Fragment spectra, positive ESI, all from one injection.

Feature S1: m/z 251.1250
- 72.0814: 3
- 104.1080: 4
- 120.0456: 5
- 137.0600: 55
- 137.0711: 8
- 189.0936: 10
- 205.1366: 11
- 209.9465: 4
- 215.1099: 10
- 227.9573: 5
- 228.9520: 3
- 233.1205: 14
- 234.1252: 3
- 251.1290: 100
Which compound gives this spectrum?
Fragments with one fitting formula: 104.1080 C5H14NO+, 72.0814 C4H10N+. RT 193 s.

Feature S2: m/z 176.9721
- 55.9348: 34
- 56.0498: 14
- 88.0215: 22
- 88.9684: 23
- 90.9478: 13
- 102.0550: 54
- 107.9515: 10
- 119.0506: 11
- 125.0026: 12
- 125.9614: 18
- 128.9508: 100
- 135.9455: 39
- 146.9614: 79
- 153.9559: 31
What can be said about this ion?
Likely inorganic or metal-containing ion. RT 193 s.

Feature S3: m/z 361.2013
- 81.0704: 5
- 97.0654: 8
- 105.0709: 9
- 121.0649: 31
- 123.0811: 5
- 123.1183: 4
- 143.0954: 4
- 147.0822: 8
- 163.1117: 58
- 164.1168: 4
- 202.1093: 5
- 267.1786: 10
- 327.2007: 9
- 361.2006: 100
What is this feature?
[M+H]+ of C21H28O5; best candidate, uncertain: Cortisone, CC12CCC(=O)C=C1CCC1C2C(=O)CC2(C)C1CCC2(O)C(=O)CO. RT 194 s.
Annotated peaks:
- m/z 81.0704 C6H9+
- m/z 97.0654 C6H9O+
- m/z 121.0649 C8H9O+
- m/z 123.0811 C8H11O+
- m/z 163.1117 C11H15O+
- m/z 361.2006 precursor
Structure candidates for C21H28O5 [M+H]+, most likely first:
- 0.55 Cortisone, CC12CCC(=O)C=C1CCC1C2C(=O)CC2(C)C1CCC2(O)C(=O)CO
- 0.07 aldosterone hemiacetal, CC12CCC(=O)C=C1CCC1C2C2CC3(C(O)O2)C(C(=O)CO)CCC13
- 0.04 Cinerin ii, CC=CCC1=C(C)C(OC(=O)C2C(C=C(C)C(=O)OC)C2(C)C)CC1=O
- 0.03 CC12CCC(=O)C=C1CCC1C2C(=O)CC2(CO)C(C(=O)CO)CCC12 (in silico)
- 0.31 none of these

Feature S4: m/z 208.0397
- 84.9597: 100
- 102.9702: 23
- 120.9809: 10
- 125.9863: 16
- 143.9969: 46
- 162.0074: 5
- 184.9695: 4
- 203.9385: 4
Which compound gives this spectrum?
Likely calcium adduct ion: CaC7H10N3O2+. RT 195 s.

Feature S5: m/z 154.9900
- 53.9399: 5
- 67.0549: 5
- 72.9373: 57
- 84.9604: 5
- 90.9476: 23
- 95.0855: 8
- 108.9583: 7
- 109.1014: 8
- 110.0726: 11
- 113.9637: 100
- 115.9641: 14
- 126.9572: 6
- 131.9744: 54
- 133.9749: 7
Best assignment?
Likely inorganic or metal-containing ion. RT 198 s.

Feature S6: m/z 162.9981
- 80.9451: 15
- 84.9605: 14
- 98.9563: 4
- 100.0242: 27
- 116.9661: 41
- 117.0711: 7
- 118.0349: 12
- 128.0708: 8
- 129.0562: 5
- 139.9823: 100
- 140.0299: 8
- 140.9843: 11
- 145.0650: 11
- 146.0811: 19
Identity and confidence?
Likely inorganic or metal-containing ion. A better scan would help confirm this. RT 199 s.

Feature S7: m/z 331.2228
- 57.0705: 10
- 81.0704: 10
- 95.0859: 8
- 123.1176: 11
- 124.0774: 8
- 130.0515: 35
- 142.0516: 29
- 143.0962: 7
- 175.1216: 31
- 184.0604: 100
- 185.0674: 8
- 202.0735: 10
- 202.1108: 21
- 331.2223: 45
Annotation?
Best ion formula, uncertain: C16H31N2O5+. RT 200 s.

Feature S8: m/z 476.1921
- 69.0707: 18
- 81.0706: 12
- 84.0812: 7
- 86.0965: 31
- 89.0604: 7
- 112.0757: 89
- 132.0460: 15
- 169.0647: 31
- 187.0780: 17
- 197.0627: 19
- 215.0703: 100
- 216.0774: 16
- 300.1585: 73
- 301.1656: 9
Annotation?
Ion C24H30NO9+, likely [M+H]+ of C24H29NO9; structure open. RT 200 s.
Annotated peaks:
- m/z 69.0707 C5H9+
- m/z 81.0706 C6H9+
- m/z 84.0812 C5H10N+
- m/z 86.0965 C5H12N+
- m/z 89.0604 C4H9O2+
- m/z 112.0757 C6H10NO+
- m/z 169.0647 C12H9O+
- m/z 215.0703 C13H11O3+
- m/z 216.0774 C13H12O3+•
- m/z 300.1585 C18H22NO3+
- m/z 301.1656 C15H25O6+

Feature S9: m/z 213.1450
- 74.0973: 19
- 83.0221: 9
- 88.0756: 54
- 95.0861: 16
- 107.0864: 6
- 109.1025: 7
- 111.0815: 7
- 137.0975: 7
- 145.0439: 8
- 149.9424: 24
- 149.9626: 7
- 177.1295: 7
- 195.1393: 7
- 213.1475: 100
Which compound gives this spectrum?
Fragments with one fitting formula: 74.0973 C4H12N+. RT 201 s.

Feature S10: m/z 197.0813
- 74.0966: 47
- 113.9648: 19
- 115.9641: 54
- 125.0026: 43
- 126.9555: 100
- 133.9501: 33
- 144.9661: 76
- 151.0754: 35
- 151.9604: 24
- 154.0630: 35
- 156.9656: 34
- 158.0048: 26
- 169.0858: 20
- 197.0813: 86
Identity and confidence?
Likely calcium adduct ion: CaC5H16N3ONa+. RT 202 s.

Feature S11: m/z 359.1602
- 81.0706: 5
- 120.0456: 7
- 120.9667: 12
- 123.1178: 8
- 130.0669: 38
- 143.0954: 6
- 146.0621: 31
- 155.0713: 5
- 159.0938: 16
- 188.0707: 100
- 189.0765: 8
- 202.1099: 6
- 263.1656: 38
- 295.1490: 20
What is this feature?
Ion C19H23N2O5+, likely [M+H]+ of C19H22N2O5; structure open. RT 203 s.
Annotated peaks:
- m/z 81.0706 C6H9+
- m/z 123.1178 C9H15+
- m/z 188.0707 C11H10NO2+
- m/z 263.1656 C16H23O3+ (loss of C3N2O2)
Structure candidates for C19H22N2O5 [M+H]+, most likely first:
- 0.09 O=C(O)C(Cc1c[nH]c2ccccc12)NC(=O)C1CCCCC1C(=O)O (in silico)
- 0.91 none of these

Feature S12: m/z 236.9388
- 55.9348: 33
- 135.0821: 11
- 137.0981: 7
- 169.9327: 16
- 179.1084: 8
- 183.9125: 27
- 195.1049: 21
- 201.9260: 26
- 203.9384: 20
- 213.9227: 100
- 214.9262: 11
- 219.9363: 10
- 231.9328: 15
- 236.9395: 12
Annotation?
Likely inorganic or metal-containing ion. RT 203 s.

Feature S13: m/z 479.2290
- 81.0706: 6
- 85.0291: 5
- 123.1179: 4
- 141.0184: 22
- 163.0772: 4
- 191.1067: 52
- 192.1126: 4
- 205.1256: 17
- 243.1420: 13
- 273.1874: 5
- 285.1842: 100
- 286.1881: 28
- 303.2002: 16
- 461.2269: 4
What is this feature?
Best ion formula, uncertain: C25H35O9+. A better scan would help confirm this. RT 204 s.
Annotated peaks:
- m/z 81.0706 C6H9+
- m/z 85.0291 C4H5O2+
- m/z 141.0184 C6H5O4+
- m/z 191.1067 C12H15O2+
- m/z 285.1842 C19H25O2+

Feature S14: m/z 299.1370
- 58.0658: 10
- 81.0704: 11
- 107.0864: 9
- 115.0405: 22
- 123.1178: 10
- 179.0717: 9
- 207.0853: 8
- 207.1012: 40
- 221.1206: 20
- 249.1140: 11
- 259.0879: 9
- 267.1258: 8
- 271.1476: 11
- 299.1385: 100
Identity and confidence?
Best ion formula, uncertain: C17H19N2O3+. A better scan would help confirm this. RT 205 s.
Annotated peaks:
- m/z 58.0658 C3H8N+
- m/z 81.0704 C6H9+
- m/z 107.0864 C8H11+
- m/z 123.1178 C9H15+
- m/z 207.1012 C12H15O3+ (loss of C5H4N2)
- m/z 221.1206 C16H15N+•
- m/z 299.1385 precursor

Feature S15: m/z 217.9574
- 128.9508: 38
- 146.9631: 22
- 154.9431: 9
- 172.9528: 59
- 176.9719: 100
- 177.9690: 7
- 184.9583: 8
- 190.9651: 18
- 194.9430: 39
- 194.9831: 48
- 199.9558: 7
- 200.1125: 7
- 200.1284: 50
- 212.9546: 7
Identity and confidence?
Likely inorganic or metal-containing ion. RT 205 s.

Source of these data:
Source: Homo sapiens
Mass spectrometer: Q Exactive
Preparation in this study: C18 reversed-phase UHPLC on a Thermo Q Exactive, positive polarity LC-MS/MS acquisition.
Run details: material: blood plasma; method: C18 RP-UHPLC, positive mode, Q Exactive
Study: ONR HumanStudy
